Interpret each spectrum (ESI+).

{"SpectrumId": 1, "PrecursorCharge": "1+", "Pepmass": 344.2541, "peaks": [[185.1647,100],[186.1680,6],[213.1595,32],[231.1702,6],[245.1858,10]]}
Tentatively Ile-Val-Leu, CCC(C)C(N)C(=O)NC(C(=O)NC(CC(C)C)C(=O)O)C(C)C or a related isomer (C17H33N3O4, [M+H]+). Likely class: Polypeptides. Estimated probability 0.50. tR 2.7 min.
Annotated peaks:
- 245.1858 C12H25N2O3+ (C5H9NO lost)
- 231.1702 C11H23N2O3+
- 213.1595 C11H21N2O2+
- 185.1647 C10H21N2O+

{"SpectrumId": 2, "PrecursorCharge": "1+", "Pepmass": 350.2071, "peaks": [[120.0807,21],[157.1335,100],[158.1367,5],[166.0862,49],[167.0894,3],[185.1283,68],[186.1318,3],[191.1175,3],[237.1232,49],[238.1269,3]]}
Tentatively Ala-Leu-Phe, CC(C)CC(NC(=O)C(C)N)C(=O)NC(Cc1ccccc1)C(=O)O or a related isomer (C18H27N3O4, [M+H]+). Likely class: Polypeptides. Estimated probability 0.51. tR 2.7 min.
Annotated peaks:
- 237.1232 C12H17N2O3+
- 185.1283 C9H17N2O2+
- 166.0862 C9H12NO2+
- 157.1335 C8H17N2O+
- 120.0807 C8H10N+

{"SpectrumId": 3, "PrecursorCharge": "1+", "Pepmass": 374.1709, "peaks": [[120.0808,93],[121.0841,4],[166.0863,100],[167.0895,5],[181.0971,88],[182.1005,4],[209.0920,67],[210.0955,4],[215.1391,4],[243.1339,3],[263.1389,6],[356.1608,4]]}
C19H24N3O5+; most likely C19H23N3O5 as [M+H]+. No structure assigned. Estimated probability 0.76. tR 2.8 min.
Annotated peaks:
- 263.1389 C14H19N2O3+
- 209.0920 C10H13N2O3+
- 181.0971 C9H13N2O2+
- 166.0863 C9H12NO2+
- 120.0808 C8H10N+
Structure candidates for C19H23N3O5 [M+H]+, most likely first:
- O=C1CCC(C(=O)N2CCCC2C(=O)NC(Cc2ccccc2)C(=O)O)N1 (in silico), p=12%
- O=C1CCC(C(=O)NC(Cc2ccccc2)C(=O)N2CCCC2C(=O)O)N1, p=5%
- none of these, p=83%

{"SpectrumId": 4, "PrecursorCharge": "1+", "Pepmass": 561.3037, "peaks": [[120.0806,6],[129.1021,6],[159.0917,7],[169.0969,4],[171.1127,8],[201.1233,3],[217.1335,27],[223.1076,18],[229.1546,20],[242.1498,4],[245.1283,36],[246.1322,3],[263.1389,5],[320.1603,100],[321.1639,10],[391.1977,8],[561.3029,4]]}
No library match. Formula: undetermined. Low-mass fragments fit 159.0917 C10H11N2+, 120.0806 C8H10N+. tR 2.8 min.

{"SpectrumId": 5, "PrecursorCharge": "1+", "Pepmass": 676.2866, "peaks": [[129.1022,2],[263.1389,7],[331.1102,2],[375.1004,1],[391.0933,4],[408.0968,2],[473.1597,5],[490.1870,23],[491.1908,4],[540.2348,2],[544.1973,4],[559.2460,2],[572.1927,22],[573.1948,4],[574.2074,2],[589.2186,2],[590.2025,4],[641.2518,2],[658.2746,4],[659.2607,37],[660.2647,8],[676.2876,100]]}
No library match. Formula candidates: C36H42N3O10+, score 0.31. Precursor loses NH3 to 659.2607, H2O to 658.2746. tR 2.8 min.

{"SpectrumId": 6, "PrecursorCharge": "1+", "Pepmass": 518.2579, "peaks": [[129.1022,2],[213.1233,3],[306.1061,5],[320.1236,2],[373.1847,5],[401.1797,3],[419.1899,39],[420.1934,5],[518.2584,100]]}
C23H37N5NaO7+; most likely C23H37N5O7 as [M+Na]+. No structure assigned. Estimated probability 0.83. tR 2.8 min.
Annotated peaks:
- 518.2584 C23H37N5NaO7+ (precursor)
- 419.1899 C18H28N4NaO6+ (C5H9NO lost)
- 401.1797 C18H26N4NaO5+
- 373.1847 C17H26N4NaO4+
- 320.1236 C15H18N3O5+
- 213.1233 C10H17N2O3+
- 129.1022 C6H13N2O+
Structure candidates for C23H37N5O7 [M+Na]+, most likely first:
- CC(C)CC(NC(=O)C1CCCN1C(=O)CNC(=O)C1CCC(=O)N1)C(=O)NC(C(=O)O)C(C)C (in silico), p=6%
- CCC(C)C(NC(=O)C1CCCN1C(=O)CNC(=O)C1CCC(=O)N1)C(=O)NC(C(=O)O)C(C)C (in silico), p=6%
- none of these, p=88%

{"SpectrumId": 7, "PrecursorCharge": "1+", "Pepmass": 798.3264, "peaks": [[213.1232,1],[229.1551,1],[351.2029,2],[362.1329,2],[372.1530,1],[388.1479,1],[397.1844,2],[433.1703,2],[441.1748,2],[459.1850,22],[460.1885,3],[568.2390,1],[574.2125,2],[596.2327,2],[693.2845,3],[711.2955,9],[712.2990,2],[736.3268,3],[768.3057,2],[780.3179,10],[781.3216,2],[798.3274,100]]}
C35H49N7NaO13+; most likely C35H49N7O13 as [M+Na]+. No structure assigned. Another ion of the same compound would help confirm this. Estimated probability 0.89. tR 2.8 min.
Annotated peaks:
- 798.3274 C35H49N7NaO13+ (precursor)
- 780.3179 C35H47N7NaO12+ (H2O lost)
- 736.3268 C34H47N7NaO10+ (CH2O3 lost)
- 213.1232 C10H17N2O3+

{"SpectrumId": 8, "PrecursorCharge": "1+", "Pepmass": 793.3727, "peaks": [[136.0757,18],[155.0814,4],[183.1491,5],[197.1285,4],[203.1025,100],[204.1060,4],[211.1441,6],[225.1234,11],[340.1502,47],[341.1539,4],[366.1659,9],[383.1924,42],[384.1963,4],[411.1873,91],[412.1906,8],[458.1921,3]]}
C35H53N8O13+; most likely C35H49N7O13 as [M+NH4]+. No structure assigned. Estimated probability 0.73. tR 2.8 min.
Annotated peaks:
- 225.1234 C11H17N2O3+
- 211.1441 C11H19N2O2+
- 203.1025 C8H15N2O4+
- 197.1285 C10H17N2O2+
- 183.1491 C10H19N2O+
- 136.0757 C8H10NO+

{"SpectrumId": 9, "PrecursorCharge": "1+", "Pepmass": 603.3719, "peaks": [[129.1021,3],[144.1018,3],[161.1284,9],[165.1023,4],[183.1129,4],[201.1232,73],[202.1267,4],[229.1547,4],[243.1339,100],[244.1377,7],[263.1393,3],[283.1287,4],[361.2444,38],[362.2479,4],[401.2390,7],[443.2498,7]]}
Likely CC(=O)NCCCCCN(O)C(=O)CCC(=O)NCCCCCN(O)C(=O)CCC(=O)NCCCCCN(O)C(C)=O or a close isomer (C27H50N6O9, [M+H]+). Likely class: Fatty Acyls. Estimated probability 0.73. tR 2.9 min.
Annotated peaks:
- 443.2498 C20H35N4O7+
- 401.2390 C18H33N4O6+
- 361.2444 C16H33N4O5+
- 243.1339 C11H19N2O4+
- 229.1547 C11H21N2O3+
- 201.1232 C9H17N2O3+
- 161.1284 C7H17N2O2+
Structure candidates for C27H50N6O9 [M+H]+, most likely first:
- CC(=O)NCCCCCN(O)C(=O)CCC(=O)NCCCCCN(O)C(=O)CCC(=O)NCCCCCN(O)C(C)=O, p=19%
- none of these, p=81%

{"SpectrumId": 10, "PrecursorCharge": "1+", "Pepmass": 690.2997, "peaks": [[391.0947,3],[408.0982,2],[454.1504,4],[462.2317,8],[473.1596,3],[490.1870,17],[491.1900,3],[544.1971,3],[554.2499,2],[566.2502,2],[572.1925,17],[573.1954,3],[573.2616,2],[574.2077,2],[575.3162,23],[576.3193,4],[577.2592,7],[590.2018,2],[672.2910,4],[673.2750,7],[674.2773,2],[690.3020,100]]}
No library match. Formula: undetermined. Precursor loses NH3 to 673.2750, H2O to 672.2910. tR 2.9 min.

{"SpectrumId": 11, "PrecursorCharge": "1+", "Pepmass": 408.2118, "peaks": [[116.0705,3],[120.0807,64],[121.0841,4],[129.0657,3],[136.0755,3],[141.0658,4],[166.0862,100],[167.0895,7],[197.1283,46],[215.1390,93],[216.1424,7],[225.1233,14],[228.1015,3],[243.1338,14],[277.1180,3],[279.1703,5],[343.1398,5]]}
Tentatively Glu-Leu-Phe, CC(C)CC(NC(=O)C(N)CCC(=O)O)C(=O)NC(Cc1ccccc1)C(=O)O or a related isomer (C20H29N3O6, [M+H]+). Likely class: Polypeptides. Estimated probability 0.52. tR 2.9 min.
Annotated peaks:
- 279.1703 C15H23N2O3+
- 243.1338 C11H19N2O4+
- 225.1233 C11H17N2O3+
- 215.1390 C10H19N2O3+
- 197.1283 C10H17N2O2+
- 166.0862 C9H12NO2+
- 120.0807 C8H10N+
Structure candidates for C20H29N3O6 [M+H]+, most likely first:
- Glu-Leu-Phe, CC(C)CC(NC(=O)C(N)CCC(=O)O)C(=O)NC(Cc1ccccc1)C(=O)O, p=27%
- none of these, p=73%

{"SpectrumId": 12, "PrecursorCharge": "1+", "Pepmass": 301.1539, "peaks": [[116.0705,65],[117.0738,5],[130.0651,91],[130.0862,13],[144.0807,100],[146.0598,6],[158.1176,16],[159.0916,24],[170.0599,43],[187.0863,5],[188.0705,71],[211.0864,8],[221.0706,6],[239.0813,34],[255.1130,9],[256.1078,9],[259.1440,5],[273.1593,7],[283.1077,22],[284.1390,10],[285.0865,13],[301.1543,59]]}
C17H21N2O3+; most likely C17H20N2O3 as [M+H]+. No structure assigned. Estimated probability 0.83. tR 2.9 min.
Annotated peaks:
- 301.1543 C17H21N2O3+ (precursor)
- 273.1593 C16H21N2O2+ (CO lost)
- 259.1440 C15H19N2O2+ (C2H2O lost)
- 255.1130 C15H15N2O2+ (C2H6O lost)
- 239.0813 C14H11N2O2+ (C3H10O lost)
- 221.0706 C14H9N2O+ (C3H12O2 lost)
- 211.0864 C13H11N2O+ (C4H10O2 lost)
- 188.0705 C11H10NO2+
- 187.0863 C11H11N2O+
- 170.0599 C11H8NO+
- 159.0916 C10H11N2+
- 158.1176 C8H16NO2+
- 146.0598 C9H8NO+
- 144.0807 C10H10N+
- 130.0862 C6H12NO2+
- 130.0651 C9H8N+
- 116.0705 C5H10NO2+
Structure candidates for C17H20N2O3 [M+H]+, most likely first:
- 2-(hex-3-enoylamino)-3-(1H-indol-3-yl)propanoic acid, CCC=CCC(=O)NC(Cc1c[nH]c2ccccc12)C(=O)O, p=6%
- O=C(CCC1CC1)NC(Cc1c[nH]c2ccccc12)C(=O)O, p=4%
- none of these, p=90%

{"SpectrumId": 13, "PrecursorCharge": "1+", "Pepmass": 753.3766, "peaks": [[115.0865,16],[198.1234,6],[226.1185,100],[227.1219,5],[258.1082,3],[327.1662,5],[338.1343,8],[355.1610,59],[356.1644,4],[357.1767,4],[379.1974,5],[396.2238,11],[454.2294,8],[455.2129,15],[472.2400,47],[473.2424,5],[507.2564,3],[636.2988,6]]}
Best ion formula, uncertain: C33H53N8O12+. Estimated probability 0.80. tR 2.9 min.
Annotated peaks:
- 226.1185 C10H16N3O3+
- 198.1234 C9H16N3O2+
- 115.0865 C5H11N2O+

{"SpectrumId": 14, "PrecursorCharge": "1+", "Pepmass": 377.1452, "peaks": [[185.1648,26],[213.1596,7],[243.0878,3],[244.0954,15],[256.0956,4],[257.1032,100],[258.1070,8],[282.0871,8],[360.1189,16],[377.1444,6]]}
[M+H]+ of C17H20N4O6, probably Riboflavin, Cc1cc2nc3c(=O)[nH]c(=O)nc-3n(CC(O)C(O)C(O)CO)c2cc1C. Likely class: Pteridines and derivatives. Estimated probability 0.78. tR 3.0 min.
Annotated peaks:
- 377.1444 C17H21N4O6+ (precursor)
- 360.1189 C17H18N3O6+ (NH3 lost)
- 282.0871 C15H12N3O3+ (C2H9NO3 lost)
Structure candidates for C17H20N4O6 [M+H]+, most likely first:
- Riboflavin, Cc1cc2nc3c(=O)[nH]c(=O)nc-3n(CC(O)C(O)C(O)CO)c2cc1C, p=78%
- none of these, p=22%

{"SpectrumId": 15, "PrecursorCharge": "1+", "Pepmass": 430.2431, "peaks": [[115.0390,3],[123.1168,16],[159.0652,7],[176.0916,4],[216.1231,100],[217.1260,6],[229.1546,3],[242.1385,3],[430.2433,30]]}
[M+H]+ of C21H35NO8, probably COC(=O)CCC(=O)OCCN1C(C)(C)CC(OC(=O)CCC(=O)OC)CC1(C)C. Estimated probability 0.77. tR 3.0 min.
Annotated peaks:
- 430.2433 C21H36NO8+ (precursor)
- 216.1231 C10H18NO4+
- 176.0916 C7H14NO4+
- 159.0652 C7H11O4+ from *CCOC(=O)CCC(=O)OC
- 123.1168 C9H15+
Structure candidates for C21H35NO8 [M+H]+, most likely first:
- COC(=O)CCC(=O)OCCN1C(C)(C)CC(OC(=O)CCC(=O)OC)CC1(C)C, p=77%
- none of these, p=23%

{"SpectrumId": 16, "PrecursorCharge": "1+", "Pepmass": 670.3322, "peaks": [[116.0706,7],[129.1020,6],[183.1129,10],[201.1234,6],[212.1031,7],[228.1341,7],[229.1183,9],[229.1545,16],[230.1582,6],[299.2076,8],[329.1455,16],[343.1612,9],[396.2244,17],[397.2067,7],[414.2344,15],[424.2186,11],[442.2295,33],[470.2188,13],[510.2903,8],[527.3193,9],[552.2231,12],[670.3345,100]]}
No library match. Formula candidates: C35H48N3O10+, score 0.29. Low-mass fragments fit 116.0706 C5H10NO2+. tR 3.1 min.

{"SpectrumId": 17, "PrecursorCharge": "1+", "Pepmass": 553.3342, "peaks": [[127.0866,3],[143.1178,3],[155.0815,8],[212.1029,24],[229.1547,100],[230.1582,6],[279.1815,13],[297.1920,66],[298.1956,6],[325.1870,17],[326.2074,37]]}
Best ion formula, uncertain: C26H45N6O7+. Estimated probability 0.65. tR 3.1 min.
Annotated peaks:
- 326.2074 C16H28N3O4+
- 325.1870 C15H25N4O4+
- 229.1547 C11H21N2O3+
- 212.1029 C9H14N3O3+
- 155.0815 C7H11N2O2+

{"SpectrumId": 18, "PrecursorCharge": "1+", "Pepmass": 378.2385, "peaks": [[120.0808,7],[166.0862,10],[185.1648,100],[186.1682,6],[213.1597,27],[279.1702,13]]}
Tentatively Val-Leu-Phe, CC(C)CC(NC(=O)C(N)C(C)C)C(=O)NC(Cc1ccccc1)C(=O)O or a related isomer (C20H31N3O4, [M+H]+). Likely class: Polypeptides. Estimated probability 0.53. tR 3.1 min.
Annotated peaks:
- 279.1702 C15H23N2O3+ (C5H9NO lost)
- 213.1597 C11H21N2O2+
- 185.1648 C10H21N2O+
- 166.0862 C9H12NO2+
- 120.0808 C8H10N+
Structure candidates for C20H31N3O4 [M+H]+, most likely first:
- Val-Leu-Phe, CC(C)CC(NC(=O)C(N)C(C)C)C(=O)NC(Cc1ccccc1)C(=O)O, p=4%
- Val-Ile-Phe, CCC(C)C(NC(=O)C(N)C(C)C)C(=O)NC(Cc1ccccc1)C(=O)O, p=4%
- Ile-Val-Phe, CCC(C)C(N)C(=O)NC(C(=O)NC(Cc1ccccc1)C(=O)O)C(C)C, p=4%
- Leu-Val-Phe, CC(C)CC(N)C(=O)NC(C(=O)NC(Cc1ccccc1)C(=O)O)C(C)C, p=3%
- none of these, p=85%

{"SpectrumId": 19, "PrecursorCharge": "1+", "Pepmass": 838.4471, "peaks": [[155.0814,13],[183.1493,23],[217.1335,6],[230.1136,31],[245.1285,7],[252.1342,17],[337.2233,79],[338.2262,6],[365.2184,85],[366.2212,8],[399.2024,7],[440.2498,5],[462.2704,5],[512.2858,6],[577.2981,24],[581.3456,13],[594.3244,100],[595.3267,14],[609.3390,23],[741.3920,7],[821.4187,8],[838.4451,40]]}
Tentatively CCC(C)C(NC(=O)C1CCCN1C(=O)CNC(=O)C1CCCN1C(=O)C(Cc1ccccc1)NC(=O)C1CCCN1)C(=O)N1CCCC1C(=O)NC(CC(N)=O)C(=O)O or a related isomer (C41H59N9O10, [M+H]+). Likely class: Peptidomimetics. Estimated probability 0.51. tR 3.3 min.
Annotated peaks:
- 838.4451 C41H60N9O10+ (precursor)
- 821.4187 C41H57N8O10+ (NH3 lost)
- 741.3920 C36H53N8O9+ (C5H7NO lost)
- 252.1342 C12H18N3O3+
- 245.1285 C14H17N2O2+
- 217.1335 C13H17N2O+
- 183.1493 C10H19N2O+
- 155.0814 C7H11N2O2+
Structure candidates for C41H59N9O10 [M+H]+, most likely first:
- CCC(C)C(NC(=O)C1CCCN1C(=O)CNC(=O)C1CCCN1C(=O)C(Cc1ccccc1)NC(=O)C1CCCN1)C(=O)N1CCCC1C(=O)NC(CC(N)=O)C(=O)O, p=51%
- CC(C)CC(NC(=O)C1CCCN1C(=O)CNC(=O)C1CCCN1C(=O)C(Cc1ccccc1)NC(=O)C1CCCN1)C(=O)N1CCCC1C(=O)NC(CC(N)=O)C(=O)O (in silico), p=5%
- none of these, p=44%

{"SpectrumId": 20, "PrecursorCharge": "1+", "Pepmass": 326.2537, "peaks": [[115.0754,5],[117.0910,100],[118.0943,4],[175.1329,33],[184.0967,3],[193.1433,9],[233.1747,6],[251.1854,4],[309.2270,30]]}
Tentatively PPG (5), CC(O)COC(C)COC(C)COC(C)COC(C)CO or a related isomer (C15H32O6, [M+NH4]+). Likely class: Organooxygen compounds. Estimated probability 0.57. tR 3.5 min.
Annotated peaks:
- 309.2270 C15H33O6+ (NH3 lost)
- 233.1747 C12H25O4+ (C3H11NO2 lost)
- 193.1433 C9H21O4+
- 175.1329 C9H19O3+
- 117.0910 C6H13O2+
- 115.0754 C6H11O2+
Structure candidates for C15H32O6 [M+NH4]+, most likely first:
- PPG (5), CC(O)COC(C)COC(C)COC(C)COC(C)CO, p=33%
- OCCCOCCCOCCCOCCCOCCCO, p=22%
- CC(O)COCC(C)OCC(C)OCC(C)OCC(C)O (in silico), p=6%
- CC(O)COC(C)COCC(C)OCC(C)OCC(C)O, p=4%
- CC(O)COCC(C)OC(C)COCC(C)OC(C)CO, p=3%
- none of these, p=32%

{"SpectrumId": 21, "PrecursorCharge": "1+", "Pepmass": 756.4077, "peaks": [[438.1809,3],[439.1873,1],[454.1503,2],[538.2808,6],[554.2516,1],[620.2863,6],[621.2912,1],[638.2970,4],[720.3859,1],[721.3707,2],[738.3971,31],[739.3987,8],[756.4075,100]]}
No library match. Formula: undetermined. Precursor loses H2O to 738.3971. tR 3.5 min.

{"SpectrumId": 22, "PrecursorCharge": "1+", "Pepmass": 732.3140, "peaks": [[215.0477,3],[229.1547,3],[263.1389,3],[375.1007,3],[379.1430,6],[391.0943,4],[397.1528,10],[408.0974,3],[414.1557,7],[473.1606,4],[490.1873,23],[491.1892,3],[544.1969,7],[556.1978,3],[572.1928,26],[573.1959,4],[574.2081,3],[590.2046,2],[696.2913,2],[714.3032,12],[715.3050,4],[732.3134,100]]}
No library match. Formula candidates: C39H46N3O11+, score 0.09. Precursor loses H2O to 714.3032. tR 3.5 min.

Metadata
Species: Streptomyces sp.
Mass spectrometer: Q Exactive
Preparation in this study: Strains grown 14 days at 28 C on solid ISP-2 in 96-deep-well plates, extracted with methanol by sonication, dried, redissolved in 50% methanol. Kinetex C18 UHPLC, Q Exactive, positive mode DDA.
This injection: material: culture extract; method: C18 reversed phase, positive mode DDA, Q Exactive; time: 14 days; extract: methanol; medium: ISP-2 agar
Dataset: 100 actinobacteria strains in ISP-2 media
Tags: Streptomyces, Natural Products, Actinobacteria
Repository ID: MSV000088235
